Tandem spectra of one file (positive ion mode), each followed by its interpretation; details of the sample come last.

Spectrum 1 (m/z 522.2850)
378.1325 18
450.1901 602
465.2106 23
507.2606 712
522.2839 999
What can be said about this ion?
Tentative formulas, best first: C31H40NO6+ 0.81. The first would be C31H39NO6 as [M+H]+. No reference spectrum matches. It comes off at 6.5 min.

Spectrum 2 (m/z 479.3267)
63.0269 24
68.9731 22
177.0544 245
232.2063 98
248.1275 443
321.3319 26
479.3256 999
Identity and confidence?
Best ion formula, uncertain: C30H43N2O3+. This ion alone may not settle the call. (p = 0.79). It comes off at 6.5 min.

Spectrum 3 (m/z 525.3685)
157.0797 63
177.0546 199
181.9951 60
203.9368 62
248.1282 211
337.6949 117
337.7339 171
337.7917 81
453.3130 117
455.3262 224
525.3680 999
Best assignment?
Best ion formula, uncertain: C32H49N2O4+. A better scan would help confirm this. It comes off at 6.5 min.

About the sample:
Source: Nandina domestica
Mass spectrometer: Orbitrap Fusion
Study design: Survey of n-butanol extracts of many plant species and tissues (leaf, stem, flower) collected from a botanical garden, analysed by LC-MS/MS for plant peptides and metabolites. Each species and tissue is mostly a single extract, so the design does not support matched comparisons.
Material: stem
Setting: botanical garden, adult live plants
Title: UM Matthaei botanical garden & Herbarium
